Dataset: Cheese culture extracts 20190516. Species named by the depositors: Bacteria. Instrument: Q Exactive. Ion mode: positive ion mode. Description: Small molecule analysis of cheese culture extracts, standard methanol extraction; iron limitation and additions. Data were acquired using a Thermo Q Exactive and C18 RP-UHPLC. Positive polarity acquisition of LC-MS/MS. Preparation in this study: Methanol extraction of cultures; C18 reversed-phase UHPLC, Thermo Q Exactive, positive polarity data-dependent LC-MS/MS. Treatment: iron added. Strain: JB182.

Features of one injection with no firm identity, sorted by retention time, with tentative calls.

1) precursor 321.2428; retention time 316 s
79.054 | 6 <C6H7+>; 81.070 | 5 <C6H9+>; 95.086 | 8 <C7H11+>; 107.086 | 15 <C8H11+>; 119.086 | 8 <C9H11+>; 121.101 | 5 <C9H13+>; 133.101 | 4 <C10H13+ loss of C10H20O3>; 135.081 | 6 <C9H11O+ loss of C11H22O2>; 149.096 | 6 <C10H13O+ loss of C10H20O2>; 177.128 | 5 <C12H17O+ loss of C8H16O2>;
179.143 | 6 <C12H19O+ loss of C8H14O2>; 191.143 | 9 <C13H19O+ loss of C7H14O2>; 275.237 | 18 <C19H31O+ loss of CH2O2>; 285.221 | 5 <C20H29O+ loss of 2 H2O>; 303.232 | 100 <C20H31O2+ loss of H2O>; 321.243 | 11 <precursor>
What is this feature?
Tentatively 12,15-Epoxy-13,14-dimethyloctadeca-12,14,16-trienoic acid, CC=Cc1oc(CCCCCCCCCCC(=O)O)c(C)c1C or a related isomer (C20H32O3, [M+H]+).
Possible structures for C20H32O3 [M+H]+ (probability): 12,15-Epoxy-13,14-dimethyloctadeca-12,14,16-trienoic acid, CC=Cc1oc(CCCCCCCCCCC(=O)O)c(C)c1C (56%); 6-Oxocativic acid, CC1=CC(=O)C2C(C)(C)CCCC2(C)C1CCC(C)CC(=O)O (6%); not listed (38%)

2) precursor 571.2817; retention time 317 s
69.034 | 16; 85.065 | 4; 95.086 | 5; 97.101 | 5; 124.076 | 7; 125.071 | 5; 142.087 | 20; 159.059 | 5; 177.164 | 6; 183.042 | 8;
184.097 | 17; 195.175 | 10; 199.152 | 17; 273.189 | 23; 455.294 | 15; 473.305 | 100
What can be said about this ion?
Neutral losses: H3PO4 to 473.305. Low-mass fragments fit 142.087 C7H12NO2+, 124.076 C7H10NO+, 69.034 C4H5O+.

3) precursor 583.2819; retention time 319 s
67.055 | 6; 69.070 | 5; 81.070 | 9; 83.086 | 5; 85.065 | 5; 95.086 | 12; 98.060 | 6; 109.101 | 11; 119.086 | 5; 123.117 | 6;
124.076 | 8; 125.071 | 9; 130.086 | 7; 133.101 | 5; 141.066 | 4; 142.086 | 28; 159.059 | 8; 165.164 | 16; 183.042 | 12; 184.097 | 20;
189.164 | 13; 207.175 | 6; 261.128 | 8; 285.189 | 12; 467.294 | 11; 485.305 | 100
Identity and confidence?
Neutral losses: H3PO4 to 485.305. Low-mass fragments fit 165.164 C12H21+, 142.086 C7H12NO2+, 133.101 C10H13+, 130.086 C6H12NO2+, 125.071 C6H9N2O+, 124.076 C7H10NO+, 123.117 C9H15+, 119.086 C9H11+, 109.101 C8H13+, 98.060 C5H8NO+, 95.086 C7H11+, 81.070 C6H9+, 69.070 C5H9+, 67.055 C5H7+.

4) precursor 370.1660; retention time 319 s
78.967 | 4; 84.044 | 2 <C4H6NO+>; 102.055 | 1 <C4H8NO2+>; 107.086 | 1 <C8H11+>; 107.936 | 1; 128.071 | 2 <C6H10NO2+>; 130.050 | 3 <C5H8NO3+>; 148.060 | 2 <C5H10NO4+>; 148.973 | 1; 152.032 | 12 <C5H7NNaO3+>;
174.055 | 2 <C10H8NO2+ loss of C6H21NaO3S>; 177.044 | 1; 181.160 | 1; 186.019 | 1; 212.071 | 2 <C8H15NNaO2S+ loss of C8H14O3>; 219.036 | 1; 220.043 | 1; 238.088 | 1 <C10H17NNaO2S+ loss of C6H12O3>; 241.123 | 1 <C11H22NaO2S+ loss of C5H7NO3>; 245.052 | 1;
246.059 | 10; 282.151 | 9 <C13H25NNaO2S+ loss of C3H4O3>; 283.134 | 6 <C13H24NaO3S+ loss of C3H5NO2>; 306.061 | 1; 310.962 | 1; 322.020 | 2; 323.026 | 1; 324.075 | 1; 328.156 | 6 <C14H27NNaO4S+ loss of C2H2O>; 352.010 | 5;
352.994 | 1; 370.166 | 100 <precursor>
Annotation?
Ion formula probably C16H29NNaO5S+. This ion alone may not settle the call.

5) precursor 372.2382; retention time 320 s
67.055 | 12 <C5H7+>; 69.070 | 5 <C5H9+>; 81.070 | 17 <C6H9+>; 83.086 | 8 <C6H11+>; 84.045 | 54 <C4H6NO+>; 95.086 | 25 <C7H11+>; 102.055 | 45 <C4H8NO2+>; 109.101 | 20 <C8H13+>; 119.086 | 5 <C9H11+>; 123.117 | 7 <C9H15+>;
130.050 | 100 <C5H8NO3+>; 133.101 | 6 <C10H13+>; 148.061 | 96 <C5H10NO4+>; 165.164 | 4 <C12H21+>; 183.174 | 5 <C12H23O+ loss of C7H11NO5>; 189.164 | 8 <C14H21+ loss of C5H13NO6>; 207.175 | 11 <C14H23O+ loss of C5H11NO5>; 354.228 | 21 <C19H32NO5+ loss of H2O>; 372.238 | 6 <precursor>
What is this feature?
C19H34NO6+; most likely C19H33NO6 as [M+H]+. No structure assigned.

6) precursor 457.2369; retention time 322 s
56.050 | 17 <C3H6N+>; 61.011 | 5 <C2H5S+>; 67.055 | 10 <C5H7+>; 81.070 | 9 <C6H9+>; 84.045 | 29 <C4H6NO+>; 86.060 | 5 <C4H8NO+>; 95.086 | 15 <C7H11+>; 102.055 | 4 <C4H8NO2+>; 104.053 | 58 <C4H10NS+>; 109.101 | 5 <C8H13+>;
119.086 | 5 <C9H11+>; 122.060 | 12 <C7H8NO+>; 130.050 | 100 <C5H8NO3+>; 131.016 | 6 <C5H7O2S+>; 133.032 | 27 <C5H9O2S+>; 150.058 | 57 <C5H12NO2S+>; 161.133 | 12 <C12H17+>; 168.066 | 29 <C8H10NO3+>; 170.064 | 14 <C8H12NOS+>; 179.143 | 31 <C12H19O+>;
196.170 | 7 <C12H22NO+>; 216.069 | 34 <C9H14NO3S+>; 261.091 | 12 <C10H17N2O4S+ loss of C12H20O2>; 279.101 | 14 <C10H19N2O5S+ loss of C12H18O>; 308.186 | 9 <C17H26NO4+ loss of C5H11NO2S>
Annotation?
C22H37N2O6S+; most likely C22H36N2O6S as [M+H]+. No structure assigned.
Possible structures for C22H36N2O6S [M+H]+ (probability): CCCCCCCC=CC=CC(=O)NC(CCC(=O)NC(CCSC)C(=O)O)C(=O)O (in silico) (18%); not listed (82%)

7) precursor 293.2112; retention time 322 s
67.055 | 17 <C5H7+>; 79.054 | 9 <C6H7+>; 81.070 | 26 <C6H9+>; 83.086 | 11 <C6H11+>; 91.054 | 10 <C7H7+>; 93.070 | 19 <C7H9+>; 95.086 | 28 <C7H11+ loss of C11H18O3>; 105.070 | 9 <C8H9+ loss of C10H20O3>; 107.086 | 18 <C8H11+ loss of C10H18O3>; 109.101 | 12 <C8H13+ loss of C10H16O3>;
110.939 | 11; 117.057 | 9; 119.086 | 13 <C9H11+ loss of C9H18O3>; 121.101 | 21 <C9H13+ loss of C9H16O3>; 123.080 | 15 <C8H11O+ loss of C10H18O2>; 129.000 | 16; 131.085 | 13 <C10H11+ loss of C8H18O3>; 133.101 | 16 <C10H13+ loss of C8H16O3>; 135.117 | 14 <C10H15+ loss of C8H14O3>; 145.101 | 13 <C11H13+ loss of C7H16O3>;
147.117 | 11 <C11H15+ loss of C7H14O3>; 149.096 | 14 <C10H13O+ loss of C8H16O2>; 153.091 | 17 <C9H13O2+ loss of C9H16O>; 159.117 | 11 <C12H15+ loss of C6H14O3>; 163.112 | 12 <C11H15O+ loss of C7H14O2>; 173.133 | 11 <C13H17+ loss of C5H12O3>; 176.034 | 58; 185.063 | 37; 213.058 | 12; 214.066 | 100;
239.180 | 12 <C18H23+ loss of 3 H2O>; 245.030 | 25; 247.087 | 29; 257.191 | 11 <C18H25O+ loss of 2 H2O>; 275.201 | 49 <C18H27O2+ loss of H2O>; 293.213 | 47 <precursor>
What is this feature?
The ion is C18H29O3+.

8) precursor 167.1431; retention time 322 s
79.054 | 6 <C6H7+ loss of C5H12O>; 83.049 | 18 <C5H7O+ loss of C6H12>; 84.960 | 15; 93.070 | 6 <C7H9+ loss of C4H10O>; 97.065 | 100 <C6H9O+ loss of C5H10>; 102.970 | 5; 107.086 | 7 <C8H11+ loss of C3H8O>; 120.981 | 4; 167.143 | 97 <precursor>
What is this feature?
The ion is C11H19O+. A better scan would help confirm this.
